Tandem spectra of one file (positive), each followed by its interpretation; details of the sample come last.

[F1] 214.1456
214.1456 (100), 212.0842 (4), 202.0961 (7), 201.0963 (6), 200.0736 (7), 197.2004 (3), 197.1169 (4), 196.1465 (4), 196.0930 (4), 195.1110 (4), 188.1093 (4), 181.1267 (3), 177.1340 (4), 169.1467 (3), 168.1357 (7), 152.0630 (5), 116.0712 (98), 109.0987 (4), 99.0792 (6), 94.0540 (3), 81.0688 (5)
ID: Ion C11H20NO3+, likely [M+H]+ of C11H19NO3; structure open. This scan alone may not settle the call. Confidence 0.83. Eluted at 3.7 min.
Fragment ions: 81.0688: C6H9+ (loss of C5H11NO3) | 116.0712: C5H10NO2+ (loss of C6H10O) | 197.1169: C11H17O3+ (loss of NH3) | 214.1456: C11H20NO3+ (precursor)

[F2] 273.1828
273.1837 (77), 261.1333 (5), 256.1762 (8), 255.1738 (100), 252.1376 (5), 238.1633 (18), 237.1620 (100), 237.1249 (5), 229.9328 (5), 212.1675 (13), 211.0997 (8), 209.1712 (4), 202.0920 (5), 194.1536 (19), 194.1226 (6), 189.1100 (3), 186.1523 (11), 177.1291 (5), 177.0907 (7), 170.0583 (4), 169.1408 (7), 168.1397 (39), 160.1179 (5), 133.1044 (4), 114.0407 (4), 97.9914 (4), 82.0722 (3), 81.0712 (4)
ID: Ion C13H25N2O4+, likely [M+H]+ of C13H24N2O4; structure open. Class: Fatty Acyls. Confidence 0.84. Eluted at 3.6 min.
Fragment ions: 81.0712: C6H9+ (loss of C7H16N2O4) | 168.1397: C10H18NO+ (loss of C3H7NO3) | 177.0907: C11H13O2+ (loss of C2H12N2O2) | 177.1291: C12H17O+ (loss of CH8N2O3) | 194.1536: C12H20NO+ (loss of CH5NO3) | 212.1675: C12H22NO2+ (loss of CH3NO2) | 237.1620: C13H21N2O2+ (loss of 2 H2O) | 255.1738: C13H23N2O3+ (loss of H2O) | 273.1837: C13H25N2O4+ (precursor)

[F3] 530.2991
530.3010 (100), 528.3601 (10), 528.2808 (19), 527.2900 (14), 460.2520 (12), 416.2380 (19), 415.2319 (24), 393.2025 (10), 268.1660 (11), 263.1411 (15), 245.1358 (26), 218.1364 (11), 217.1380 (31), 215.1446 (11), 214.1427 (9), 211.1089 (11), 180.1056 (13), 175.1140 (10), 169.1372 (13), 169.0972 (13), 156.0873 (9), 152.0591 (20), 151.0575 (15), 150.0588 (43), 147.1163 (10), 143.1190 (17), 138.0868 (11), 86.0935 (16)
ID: Ion C27H40N5O6+, likely [M+H]+ of C27H39N5O6; structure open. Class: Polypeptides. This scan alone may not settle the call. Confidence 0.92. Eluted at 3.7 min.
Fragment ions: 138.0868: C3H12N3O3+ | 143.1190: C7H15N2O+ | 147.1163: C11H15+ | 169.0972: C8H13N2O2+ | 175.1140: C12H15O+ | 211.1089: C10H15N2O3+ | 215.1446: C15H19O+ | 245.1358: C19H17+ | 263.1411: C14H19N2O3+ | 268.1660: C13H22N3O3+ | 393.2025: C20H29N2O6+ (loss of C7H11N3) | 416.2380: C26H30N3O2+ (loss of CH10N2O4) | 530.3010: C27H40N5O6+ (precursor)
Ranked candidates for C27H39N5O6 [M+H]+: 44% CCC(C)C(NC(=O)C1CCCN1C(=O)C(Cc1ccccc1)NC(=O)C1CCCN1C(=O)CN)C(=O)O | 19% CC(C)CC(NC(=O)C1CCCN1C(=O)C(Cc1ccccc1)NC(=O)C1CCCN1C(=O)CN)C(=O)O | 37% none of these

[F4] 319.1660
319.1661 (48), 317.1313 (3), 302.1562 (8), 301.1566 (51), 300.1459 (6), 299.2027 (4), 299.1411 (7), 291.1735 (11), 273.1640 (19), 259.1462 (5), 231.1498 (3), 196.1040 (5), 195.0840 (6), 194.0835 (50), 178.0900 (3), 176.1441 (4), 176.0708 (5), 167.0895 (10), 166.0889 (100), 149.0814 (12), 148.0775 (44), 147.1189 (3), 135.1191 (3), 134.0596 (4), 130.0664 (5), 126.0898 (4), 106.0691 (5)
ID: Ion C17H23N2O4+, likely [M+H]+ of C17H22N2O4; structure open. Confidence 0.94. Eluted at 3.6 min.
Fragment ions: 130.0664: C9H8N+ (loss of C8H15NO4) | 134.0596: C8H8NO+ (loss of C9H15NO3) | 148.0775: C9H10NO+ (loss of C8H13NO3) | 176.0708: C10H10NO2+ (loss of C7H13NO2) | 176.1441: C12H18N+ (loss of C5H5NO4) | 194.0835: C10H12NO3+ (loss of C7H11NO) | 259.1462: C15H19N2O2+ (loss of C2H4O2) | 291.1735: C16H23N2O3+ (loss of CO) | 301.1566: C17H21N2O3+ (loss of H2O) | 319.1661: C17H23N2O4+ (precursor)

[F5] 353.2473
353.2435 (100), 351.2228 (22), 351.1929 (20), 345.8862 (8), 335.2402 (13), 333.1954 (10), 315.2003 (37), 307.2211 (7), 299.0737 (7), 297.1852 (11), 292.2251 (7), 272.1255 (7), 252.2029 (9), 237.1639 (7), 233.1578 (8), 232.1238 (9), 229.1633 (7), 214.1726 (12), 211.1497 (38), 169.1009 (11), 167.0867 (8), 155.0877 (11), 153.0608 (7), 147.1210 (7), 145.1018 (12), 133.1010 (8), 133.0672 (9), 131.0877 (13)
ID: Precursor loses C4H8 to 297.1852. Fragments with one fitting formula: 145.1018 C11H13+. No formula scored well. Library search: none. Eluted at 3.8 min.

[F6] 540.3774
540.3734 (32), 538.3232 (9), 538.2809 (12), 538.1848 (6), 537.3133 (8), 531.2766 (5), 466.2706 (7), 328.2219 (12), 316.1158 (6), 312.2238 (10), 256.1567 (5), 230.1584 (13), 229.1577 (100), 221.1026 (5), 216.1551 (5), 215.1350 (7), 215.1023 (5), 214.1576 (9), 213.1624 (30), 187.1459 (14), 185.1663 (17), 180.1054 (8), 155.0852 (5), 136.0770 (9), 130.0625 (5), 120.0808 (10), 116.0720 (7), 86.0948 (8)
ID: Tentative composition C27H50N5O6+. Confidence 0.57. Eluted at 3.7 min.
Fragment ions: 116.0720: C5H10NO2+ | 120.0808: C8H10N+ | 130.0625: C4H8N3O2+ | 136.0770: C8H10NO+ | 155.0852: C12H11+ | 185.1663: C10H21N2O+ | 187.1459: C9H19N2O2+ | 213.1624: C11H21N2O2+ | 229.1577: C11H21N2O3+ | 312.2238: C11H30N5O5+ | 540.3734: C27H50N5O6+ (precursor)
Ranked candidates for C27H49N5O6 [M+H]+: 5% CC(C)CC(NC(=O)C(N)C(C)C)C(=O)NC(C(=O)NC(CC(C)C)C(=O)N1CCCC1C(=O)O)C(C)C (in silico) | 5% CCC(C)C(NC(=O)C(CC(C)C)NC(=O)C(N)C(C)C)C(=O)NC(C(=O)N1CCCC1C(=O)O)C(C)C | 3% CC(C)CC(NC(=O)C1CCCN1C(=O)C(NC(=O)C(CC(C)C)NC(=O)C(N)C(C)C)C(C)C)C(=O)O (in silico) | 87% none of these

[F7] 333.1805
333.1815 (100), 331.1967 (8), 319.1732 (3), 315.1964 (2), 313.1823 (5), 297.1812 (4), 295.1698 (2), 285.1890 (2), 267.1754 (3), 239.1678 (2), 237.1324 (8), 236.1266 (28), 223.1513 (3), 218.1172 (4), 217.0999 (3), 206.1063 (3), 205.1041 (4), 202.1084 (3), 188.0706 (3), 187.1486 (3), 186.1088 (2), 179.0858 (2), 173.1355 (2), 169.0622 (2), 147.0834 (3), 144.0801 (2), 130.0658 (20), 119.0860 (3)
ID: Ion C16H26N2NaO4+, likely [M+Na]+ of C16H26N2O4; structure open. This scan alone may not settle the call. Confidence 0.76. Eluted at 3.6 min.
Fragment ions: 119.0860: C9H11+ | 130.0658: C9H8N+ | 179.0858: C14H11+ (loss of C2H15N2NaO4) | 187.1486: C14H19+ (loss of C2H7N2NaO4) | 188.0706: C9H11NNaO2+ (loss of C7H15NO2) | 202.1084: C9H16NO4+ (loss of C7H10NNa) | 236.1266: C11H19NNaO3+ (loss of C5H7NO) | 333.1815: C16H26N2NaO4+ (precursor)

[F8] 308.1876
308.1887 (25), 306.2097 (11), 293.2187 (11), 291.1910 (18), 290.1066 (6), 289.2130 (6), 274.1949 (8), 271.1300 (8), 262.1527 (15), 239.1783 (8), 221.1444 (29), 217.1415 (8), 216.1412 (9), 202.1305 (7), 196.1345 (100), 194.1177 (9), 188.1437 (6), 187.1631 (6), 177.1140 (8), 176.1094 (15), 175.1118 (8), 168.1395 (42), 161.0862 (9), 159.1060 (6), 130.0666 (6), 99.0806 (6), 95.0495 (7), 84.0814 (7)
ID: Ion C17H26NO4+, likely [M+H]+ of C17H25NO4; structure open. Confidence 0.78. Eluted at 3.7 min.
Fragment ions: 84.0814: C5H10N+ | 95.0495: C6H7O+ | 99.0806: C6H11O+ | 130.0666: C9H8N+ (loss of C8H18O4) | 168.1395: C10H18NO+ (loss of C7H8O3) | 175.1118: C12H15O+ (loss of C5H11NO3) | 176.1094: C11H14NO+ (loss of C6H12O3) | 188.1437: C13H18N+ (loss of C4H8O4) | 194.1177: C11H16NO2+ (loss of C6H10O2) | 196.1345: C11H18NO2+ (loss of C6H8O2) | 216.1412: C14H18NO+ (loss of C3H8O3) | 308.1887: C17H26NO4+ (precursor)

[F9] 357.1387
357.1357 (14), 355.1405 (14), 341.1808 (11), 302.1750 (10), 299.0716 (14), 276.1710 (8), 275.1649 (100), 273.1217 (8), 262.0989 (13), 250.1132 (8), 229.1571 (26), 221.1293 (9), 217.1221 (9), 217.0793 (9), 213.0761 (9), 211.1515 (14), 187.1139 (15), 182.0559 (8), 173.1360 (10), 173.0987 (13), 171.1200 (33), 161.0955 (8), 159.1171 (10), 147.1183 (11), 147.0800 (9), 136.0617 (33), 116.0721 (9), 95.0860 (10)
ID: Fragments with one fitting formula: 147.1183 C11H15+, 116.0721 C5H10NO2+, 95.0860 C7H11+. No formula scored well. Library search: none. Eluted at 3.8 min.

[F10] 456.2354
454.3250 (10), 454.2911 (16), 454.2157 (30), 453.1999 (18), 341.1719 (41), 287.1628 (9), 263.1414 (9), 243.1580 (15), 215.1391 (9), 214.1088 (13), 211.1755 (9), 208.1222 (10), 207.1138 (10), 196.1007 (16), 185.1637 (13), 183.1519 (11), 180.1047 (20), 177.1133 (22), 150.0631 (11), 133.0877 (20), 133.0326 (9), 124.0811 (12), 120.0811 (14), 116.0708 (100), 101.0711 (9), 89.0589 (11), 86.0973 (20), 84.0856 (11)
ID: Fragments with one fitting formula: 116.0708 C5H10NO2+, 101.0711 C4H9N2O+, 89.0589 C4H9O2+, 86.0973 C5H12N+. No formula scored well. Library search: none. Eluted at 3.8 min.

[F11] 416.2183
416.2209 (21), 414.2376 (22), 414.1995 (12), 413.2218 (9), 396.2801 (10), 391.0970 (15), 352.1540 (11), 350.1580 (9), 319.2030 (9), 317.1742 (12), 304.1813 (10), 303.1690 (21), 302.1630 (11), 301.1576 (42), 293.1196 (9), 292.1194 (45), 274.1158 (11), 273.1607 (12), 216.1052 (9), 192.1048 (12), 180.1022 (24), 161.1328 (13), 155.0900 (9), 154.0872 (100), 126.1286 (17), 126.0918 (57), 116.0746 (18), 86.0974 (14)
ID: Ion C22H30N3O5+, likely [M+H]+ of C22H29N3O5; structure open. This scan alone may not settle the call. Confidence 0.74. Eluted at 3.8 min.
Fragment ions: 86.0974: C5H12N+ | 126.0918: C7H12NO+ | 126.1286: C8H16N+ | 154.0872: C8H12NO2+ | 161.1328: C12H17+ | 180.1022: C10H14NO2+ | 273.1607: C16H21N2O2+ (loss of C6H9NO3) | 292.1194: C15H18NO5+ (loss of C7H12N2) | 293.1196: C19H17O3+ (loss of C3H13N3O2) | 301.1576: C17H21N2O3+ (loss of C5H9NO2) | 304.1813: C20H22N3+ (loss of C2H8O5) | 317.1742: C19H25O4+ (loss of C3H5N3O) | 319.2030: C18H27N2O3+ (loss of C4H3NO2) | 352.1540: C21H22NO4+ (loss of CH8N2O) | 416.2209: C22H30N3O5+ (precursor)

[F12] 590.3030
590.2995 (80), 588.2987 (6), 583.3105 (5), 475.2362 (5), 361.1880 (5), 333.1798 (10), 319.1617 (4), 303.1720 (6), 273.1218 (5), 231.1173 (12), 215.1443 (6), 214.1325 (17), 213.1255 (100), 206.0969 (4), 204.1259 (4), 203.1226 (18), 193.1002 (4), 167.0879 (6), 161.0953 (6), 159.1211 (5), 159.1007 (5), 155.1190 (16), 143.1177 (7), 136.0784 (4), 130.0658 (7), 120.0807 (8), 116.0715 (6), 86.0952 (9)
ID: Ion C29H44N5O6S+, likely [M+H]+ of C29H43N5O6S; structure open. Class: Polypeptides. This scan alone may not settle the call. Confidence 0.91. Eluted at 3.7 min.
Fragment ions: 116.0715: C5H10NO2+ | 120.0807: C8H10N+ | 130.0658: C9H8N+ | 143.1177: C7H15N2O+ | 155.1190: C8H15N2O+ | 159.1211: C9H19S+ | 167.0879: C13H11+ | 203.1226: C9H19N2OS+ | 213.1255: C10H17N2O3+ | 215.1443: C15H19O+ | 303.1720: C17H23N2O3+ | 590.2995: C29H44N5O6S+ (precursor)
Ranked candidates for C29H43N5O6S [M+H]+: 18% CSCCC(NC(=O)C(N)C(C)C)C(=O)NC(Cc1ccccc1)C(=O)N1CCCC1C(=O)N1CCCC1C(=O)O (in silico) | 82% none of these

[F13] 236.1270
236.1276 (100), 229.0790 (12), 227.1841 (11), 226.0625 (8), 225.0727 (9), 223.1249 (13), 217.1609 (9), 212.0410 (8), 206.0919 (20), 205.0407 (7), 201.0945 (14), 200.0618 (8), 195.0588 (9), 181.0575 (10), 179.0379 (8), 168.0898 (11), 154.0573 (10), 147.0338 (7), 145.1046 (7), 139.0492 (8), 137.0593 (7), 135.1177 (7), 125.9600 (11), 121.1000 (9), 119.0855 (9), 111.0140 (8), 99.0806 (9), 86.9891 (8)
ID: Composition C11H19NNaO3+; not identified further. This ion alone may not settle the call. Eluted at 3.7 min.

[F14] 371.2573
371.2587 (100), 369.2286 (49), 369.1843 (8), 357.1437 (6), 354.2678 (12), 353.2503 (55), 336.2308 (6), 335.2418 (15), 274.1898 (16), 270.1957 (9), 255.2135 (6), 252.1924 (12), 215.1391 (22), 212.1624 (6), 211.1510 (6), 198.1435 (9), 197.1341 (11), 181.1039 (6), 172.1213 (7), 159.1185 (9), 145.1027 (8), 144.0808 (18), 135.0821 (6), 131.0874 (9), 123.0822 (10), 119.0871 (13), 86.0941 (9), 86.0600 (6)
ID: Fragments with one fitting formula: 159.1185 C12H15+, 145.1027 C11H13+, 131.0874 C10H11+, 123.0822 C8H11O+, 119.0871 C9H11+, 86.0600 C4H8NO+. No formula scored well. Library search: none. Eluted at 3.8 min.

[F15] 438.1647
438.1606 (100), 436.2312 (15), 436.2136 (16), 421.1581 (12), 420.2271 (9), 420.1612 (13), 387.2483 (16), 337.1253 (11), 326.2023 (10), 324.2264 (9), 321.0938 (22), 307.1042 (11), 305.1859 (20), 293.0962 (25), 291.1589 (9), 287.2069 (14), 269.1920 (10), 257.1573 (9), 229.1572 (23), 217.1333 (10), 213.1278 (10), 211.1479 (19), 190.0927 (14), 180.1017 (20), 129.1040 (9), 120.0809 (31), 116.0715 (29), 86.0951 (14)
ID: Fragments with one fitting formula: 129.1040 C6H13N2O+, 116.0715 C5H10NO2+. No formula scored well. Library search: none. Eluted at 3.6 min.

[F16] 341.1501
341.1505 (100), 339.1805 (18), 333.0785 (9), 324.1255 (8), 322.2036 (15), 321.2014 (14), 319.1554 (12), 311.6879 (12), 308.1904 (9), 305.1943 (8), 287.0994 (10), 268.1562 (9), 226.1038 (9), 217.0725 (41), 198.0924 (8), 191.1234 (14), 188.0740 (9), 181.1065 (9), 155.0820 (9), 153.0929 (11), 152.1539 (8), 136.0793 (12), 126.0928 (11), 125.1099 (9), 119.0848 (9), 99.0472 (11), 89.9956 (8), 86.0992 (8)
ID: Tentative composition C17H22N2NaO4+. This ion alone may not settle the call. Eluted at 3.7 min.

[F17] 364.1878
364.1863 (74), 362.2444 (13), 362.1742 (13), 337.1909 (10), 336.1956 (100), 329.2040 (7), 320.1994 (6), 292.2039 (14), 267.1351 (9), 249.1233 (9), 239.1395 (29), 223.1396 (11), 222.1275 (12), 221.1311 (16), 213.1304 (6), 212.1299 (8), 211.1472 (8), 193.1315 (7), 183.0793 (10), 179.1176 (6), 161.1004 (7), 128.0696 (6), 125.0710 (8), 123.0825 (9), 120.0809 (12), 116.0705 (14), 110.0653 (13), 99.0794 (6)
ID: Composition C18H26N3O5+; not identified further. This scan alone may not settle the call. Confidence 0.90. Eluted at 3.6 min.
Fragment ions: 116.0705: C5H10NO2+ | 120.0809: C8H10N+ | 123.0825: C8H11O+ | 125.0710: C6H9N2O+ | 179.1176: C10H15N2O+ (loss of C8H11NO4) | 211.1472: C11H19N2O2+ (loss of C7H7NO3) | 212.1299: C11H18NO3+ (loss of C7H8N2O2) | 213.1304: C15H17O+ (loss of C3H9N3O4) | 221.1311: C12H17N2O2+ (loss of C6H9NO3) | 222.1275: C16H16N+ (loss of C2H10N2O5) | 239.1395: C12H19N2O3+ (loss of C6H7NO2) | 249.1233: C13H17N2O3+ (loss of C5H9NO2) | 267.1351: C13H19N2O4+ (loss of C5H7NO) | 292.2039: C16H26N3O2+ (loss of C2O3) | 320.1994: C17H26N3O3+ (loss of CO2) | 336.1956: C17H26N3O4+ (loss of CO) | 364.1863: C18H26N3O5+ (precursor)

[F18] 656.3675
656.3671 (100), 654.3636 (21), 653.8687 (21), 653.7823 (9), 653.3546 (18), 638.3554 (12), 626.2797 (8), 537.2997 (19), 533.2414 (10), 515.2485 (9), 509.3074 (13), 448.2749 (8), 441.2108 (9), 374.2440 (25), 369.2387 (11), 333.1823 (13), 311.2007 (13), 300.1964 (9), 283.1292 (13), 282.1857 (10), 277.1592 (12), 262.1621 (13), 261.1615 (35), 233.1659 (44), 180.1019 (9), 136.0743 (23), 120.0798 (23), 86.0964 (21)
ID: Tentative composition C34H50N5O8+. Confidence 0.61. Eluted at 3.8 min.
Fragment ions: 86.0964: C5H12N+ | 180.1019: C10H14NO2+ | 233.1659: C14H21N2O+ | 261.1615: C15H21N2O2+ | 277.1592: C20H21O+ | 282.1857: C19H24NO+ | 283.1292: C13H19N2O5+ | 300.1964: C19H26NO2+ | 333.1823: C18H25N2O4+ | 638.3554: C34H48N5O7+ (loss of H2O) | 656.3671: C34H50N5O8+ (precursor)

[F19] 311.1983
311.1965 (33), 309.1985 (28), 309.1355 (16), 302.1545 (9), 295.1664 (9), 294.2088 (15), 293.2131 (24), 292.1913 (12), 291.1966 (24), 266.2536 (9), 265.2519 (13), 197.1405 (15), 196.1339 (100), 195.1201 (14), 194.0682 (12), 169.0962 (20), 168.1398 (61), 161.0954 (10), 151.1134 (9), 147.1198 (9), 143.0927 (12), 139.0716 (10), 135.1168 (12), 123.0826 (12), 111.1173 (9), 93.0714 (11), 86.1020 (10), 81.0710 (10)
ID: Ion C16H27N2O4+, likely [M+H]+ of C16H26N2O4; structure open. This scan alone may not settle the call. Confidence 0.77. Eluted at 3.8 min.
Fragment ions: 81.0710: C6H9+ | 93.0714: C7H9+ | 111.1173: C8H15+ | 135.1168: C10H15+ (loss of C6H12N2O4) | 139.0716: C3H11N2O4+ (loss of C13H16) | 151.1134: C10H15O+ (loss of C6H12N2O3) | 168.1398: C10H18NO+ (loss of C6H9NO3) | 196.1339: C11H18NO2+ (loss of C5H9NO2) | 295.1664: C15H23N2O4+ (loss of CH4) | 311.1965: C16H27N2O4+ (precursor)

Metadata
Species: Mus musculus
Acquired on: maXis
Preparation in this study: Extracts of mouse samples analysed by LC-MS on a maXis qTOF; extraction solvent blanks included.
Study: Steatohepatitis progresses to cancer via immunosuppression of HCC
